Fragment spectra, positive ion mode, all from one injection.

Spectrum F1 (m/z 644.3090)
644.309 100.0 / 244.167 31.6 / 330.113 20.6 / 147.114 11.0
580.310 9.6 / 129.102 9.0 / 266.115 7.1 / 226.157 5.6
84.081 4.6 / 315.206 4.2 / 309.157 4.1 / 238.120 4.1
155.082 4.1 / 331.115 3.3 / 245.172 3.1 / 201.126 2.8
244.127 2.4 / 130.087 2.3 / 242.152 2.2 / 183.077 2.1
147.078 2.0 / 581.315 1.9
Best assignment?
Tentative composition C27H46N7O9S+. Eluted at 38 s.
Peak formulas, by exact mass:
  84.081: C5H10N+
  129.102: C6H13N2O+
  130.087: C6H12NO2+
  147.114: C6H15N2O2+
  155.082: C7H11N2O2+
  183.077: C8H11N2O3+
  238.120: C11H16N3O3+
  244.127: C5H18N5O6+

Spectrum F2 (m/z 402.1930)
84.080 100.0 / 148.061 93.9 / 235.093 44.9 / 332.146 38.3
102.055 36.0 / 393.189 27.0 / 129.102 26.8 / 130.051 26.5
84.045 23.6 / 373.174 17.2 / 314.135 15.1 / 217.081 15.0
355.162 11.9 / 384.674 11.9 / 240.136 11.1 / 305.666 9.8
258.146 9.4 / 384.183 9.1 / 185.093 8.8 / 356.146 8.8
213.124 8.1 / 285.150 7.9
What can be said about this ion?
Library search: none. No confident formula. Small ions: 130.051 C5H8NO3+, 102.055 C4H8NO2+, 84.080 C5H10N+, 84.045 C4H6NO+. Eluted at 45 s.

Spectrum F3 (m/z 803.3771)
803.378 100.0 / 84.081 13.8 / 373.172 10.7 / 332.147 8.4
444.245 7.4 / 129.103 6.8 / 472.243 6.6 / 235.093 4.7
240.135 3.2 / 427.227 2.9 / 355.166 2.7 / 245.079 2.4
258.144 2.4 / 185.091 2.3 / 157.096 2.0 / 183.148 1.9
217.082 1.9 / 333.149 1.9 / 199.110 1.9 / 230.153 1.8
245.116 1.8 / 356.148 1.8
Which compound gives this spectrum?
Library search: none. No confident formula. Small ions: 129.103 C6H13N2O+, 84.081 C5H10N+. Eluted at 46 s.

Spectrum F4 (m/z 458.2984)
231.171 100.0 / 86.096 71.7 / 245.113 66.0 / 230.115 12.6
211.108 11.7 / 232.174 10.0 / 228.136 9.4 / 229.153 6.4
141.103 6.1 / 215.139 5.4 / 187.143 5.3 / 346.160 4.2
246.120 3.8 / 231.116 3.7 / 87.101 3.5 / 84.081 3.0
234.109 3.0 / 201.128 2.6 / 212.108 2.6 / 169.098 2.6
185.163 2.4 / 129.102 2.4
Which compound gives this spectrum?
Likely formula C21H39N5O6 ([M+H]+, ion C21H40N5O6+). Eluted at 47 s.
Peak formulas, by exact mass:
  86.096: C5H12N+
  141.103: C7H13N2O+
  211.108: C10H15N2O3+
  215.139: C10H19N2O3+
  228.136: C10H18N3O3+
  231.171: C11H23N2O3+
  245.113: C10H17N2O5+

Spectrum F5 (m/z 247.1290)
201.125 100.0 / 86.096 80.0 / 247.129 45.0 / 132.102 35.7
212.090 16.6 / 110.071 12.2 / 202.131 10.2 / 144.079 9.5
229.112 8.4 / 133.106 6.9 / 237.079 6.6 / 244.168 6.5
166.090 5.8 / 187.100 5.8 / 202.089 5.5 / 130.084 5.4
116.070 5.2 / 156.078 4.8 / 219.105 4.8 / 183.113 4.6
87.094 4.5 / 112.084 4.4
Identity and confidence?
[M+H]+ of C10H18N2O5; a weak lead is aspartylleucine, CC(C)CC(NC(=O)C(N)CC(=O)O)C(=O)O or something close to it. Likely class: Carboxylic acids and derivatives. A better scan would help confirm this. Eluted at 48 s.
Peak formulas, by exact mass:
  86.096: C5H12N+
  116.070: C5H10NO2+
  132.102: C6H14NO2+
  183.113: C9H15N2O2+
  201.125: C9H17N2O3+
  247.129: precursor
Ranked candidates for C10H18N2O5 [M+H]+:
  aspartylleucine, CC(C)CC(NC(=O)C(N)CC(=O)O)C(=O)O (0.54)
  Asp-Ile, CCC(C)C(NC(=O)C(N)CC(=O)O)C(=O)O (0.09)
  something else (0.37)

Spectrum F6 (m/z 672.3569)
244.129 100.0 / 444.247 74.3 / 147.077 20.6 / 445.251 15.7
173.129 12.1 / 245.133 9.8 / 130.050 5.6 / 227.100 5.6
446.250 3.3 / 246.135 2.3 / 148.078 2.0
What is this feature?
Likely formula C29H49N7O11 ([M+H]+, ion C29H50N7O11+). Eluted at 62 s.
Peak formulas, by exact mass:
  130.050: C5H8NO3+
  147.077: C5H11N2O3+
  173.129: C8H17N2O2+
  244.129: C10H18N3O4+

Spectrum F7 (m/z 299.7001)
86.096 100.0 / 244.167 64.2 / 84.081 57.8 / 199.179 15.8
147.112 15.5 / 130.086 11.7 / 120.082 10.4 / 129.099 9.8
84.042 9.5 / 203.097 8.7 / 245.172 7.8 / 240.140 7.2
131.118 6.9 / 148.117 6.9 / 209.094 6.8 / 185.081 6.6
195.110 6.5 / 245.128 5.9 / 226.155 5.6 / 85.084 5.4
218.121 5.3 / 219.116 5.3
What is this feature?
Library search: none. No confident formula. Small ions: 86.096 C5H12N+, 84.081 C5H10N+. Eluted at 71 s.

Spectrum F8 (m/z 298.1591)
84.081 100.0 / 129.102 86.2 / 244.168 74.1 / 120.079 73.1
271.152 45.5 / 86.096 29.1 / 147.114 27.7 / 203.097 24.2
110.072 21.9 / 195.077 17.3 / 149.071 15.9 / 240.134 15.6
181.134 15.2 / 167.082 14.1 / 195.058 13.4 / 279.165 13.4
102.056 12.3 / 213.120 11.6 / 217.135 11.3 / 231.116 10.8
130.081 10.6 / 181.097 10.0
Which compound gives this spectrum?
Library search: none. No confident formula. Small ions: 86.096 C5H12N+, 84.081 C5H10N+. Eluted at 74 s.

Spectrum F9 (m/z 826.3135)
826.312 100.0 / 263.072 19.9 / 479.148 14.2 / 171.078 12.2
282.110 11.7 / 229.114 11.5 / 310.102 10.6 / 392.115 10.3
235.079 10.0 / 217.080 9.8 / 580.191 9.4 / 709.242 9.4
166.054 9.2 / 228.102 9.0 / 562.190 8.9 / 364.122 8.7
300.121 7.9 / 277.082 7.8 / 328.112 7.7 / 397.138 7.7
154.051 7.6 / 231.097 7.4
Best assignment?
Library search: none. No confident formula. Small ions: 154.051 C7H8NO3+. Eluted at 81 s.

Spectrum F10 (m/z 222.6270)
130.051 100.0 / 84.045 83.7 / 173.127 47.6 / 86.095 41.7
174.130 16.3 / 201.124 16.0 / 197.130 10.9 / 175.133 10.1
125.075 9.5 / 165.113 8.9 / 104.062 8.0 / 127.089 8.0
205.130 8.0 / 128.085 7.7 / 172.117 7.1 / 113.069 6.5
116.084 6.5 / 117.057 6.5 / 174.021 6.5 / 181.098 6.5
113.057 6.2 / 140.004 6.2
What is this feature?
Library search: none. No confident formula. Eluted at 91 s.

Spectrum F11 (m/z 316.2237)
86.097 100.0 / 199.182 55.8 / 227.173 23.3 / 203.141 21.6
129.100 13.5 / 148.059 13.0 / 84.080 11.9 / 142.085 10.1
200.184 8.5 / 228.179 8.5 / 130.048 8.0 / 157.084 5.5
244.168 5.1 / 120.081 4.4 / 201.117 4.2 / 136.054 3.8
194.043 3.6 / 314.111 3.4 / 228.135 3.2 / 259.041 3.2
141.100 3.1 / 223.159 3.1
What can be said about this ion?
Likely formula C15H29N3O4 ([M+H]+, ion C15H30N3O4+). Eluted at 94 s.
Peak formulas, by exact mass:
  84.080: C5H10N+
  86.097: C5H12N+
  120.081: C8H10N+
  199.182: C11H23N2O+
  203.141: C9H19N2O3+
Ranked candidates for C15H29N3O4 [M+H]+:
  Leu-Leu-Ala, CC(C)CC(N)C(=O)NC(CC(C)C)C(=O)NC(C)C(=O)O (0.15)
  Ile-Ile-Ala, CCC(C)C(N)C(=O)NC(C(=O)NC(C)C(=O)O)C(C)CC (0.09)
  Leu-Ala-Leu, CC(C)CC(N)C(=O)NC(C)C(=O)NC(CC(C)C)C(=O)O (0.09)
  Ile-Leu-Ala, CCC(C)C(N)C(=O)NC(CC(C)C)C(=O)NC(C)C(=O)O (0.07)
  Leu-Ile-Ala, CCC(C)C(NC(=O)C(N)CC(C)C)C(=O)NC(C)C(=O)O (0.06)
  something else (0.54)

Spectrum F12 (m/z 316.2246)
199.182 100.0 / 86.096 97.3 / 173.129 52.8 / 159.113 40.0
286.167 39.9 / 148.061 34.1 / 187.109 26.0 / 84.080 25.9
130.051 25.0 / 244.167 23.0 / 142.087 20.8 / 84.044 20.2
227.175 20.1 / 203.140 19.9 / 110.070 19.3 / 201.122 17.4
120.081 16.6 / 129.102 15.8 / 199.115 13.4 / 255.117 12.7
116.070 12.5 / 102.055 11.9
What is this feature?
Likely formula C15H29N3O4 ([M+H]+, ion C15H30N3O4+). A better scan would help confirm this. Eluted at 126 s.
Peak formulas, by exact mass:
  84.044: C4H6NO+
  84.080: C5H10N+
  86.096: C5H12N+
  102.055: C4H8NO2+
  116.070: C5H10NO2+
  120.081: C8H10N+
  129.102: C6H13N2O+
  130.051: C5H8NO3+
  142.087: C7H12NO2+
  148.061: C5H10NO4+
  159.113: C7H15N2O2+
  173.129: C8H17N2O2+
  187.109: C8H15N2O3+
  199.182: C11H23N2O+
  201.122: C9H17N2O3+
  203.140: C9H19N2O3+
  227.175: C12H23N2O2+

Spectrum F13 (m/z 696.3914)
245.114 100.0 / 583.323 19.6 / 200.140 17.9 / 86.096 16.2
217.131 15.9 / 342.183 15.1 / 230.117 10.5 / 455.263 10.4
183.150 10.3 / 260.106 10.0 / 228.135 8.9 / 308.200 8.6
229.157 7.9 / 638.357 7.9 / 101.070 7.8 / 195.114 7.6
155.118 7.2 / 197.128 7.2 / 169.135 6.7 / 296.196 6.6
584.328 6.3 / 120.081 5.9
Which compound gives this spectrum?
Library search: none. No confident formula. Small ions: 169.135 C9H17N2O+, 120.081 C8H10N+, 86.096 C5H12N+. Eluted at 178 s.

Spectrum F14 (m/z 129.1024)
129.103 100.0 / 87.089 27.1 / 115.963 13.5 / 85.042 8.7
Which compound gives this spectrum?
Composition C6H13N2O+; not identified further. A better scan would help confirm this. Eluted at 601 s.

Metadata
Organism or sample type: Escherichia coli
Acquired on: maXis 4G
Preparation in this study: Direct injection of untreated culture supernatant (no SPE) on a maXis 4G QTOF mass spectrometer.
This injection: method: direct injection, maXis 4G; setting: American Gut bloom isolates; extract: untreated, no SPE; material: culture supernatant
Data set: AMG Bloom Attack untreated supernatant
MassIVE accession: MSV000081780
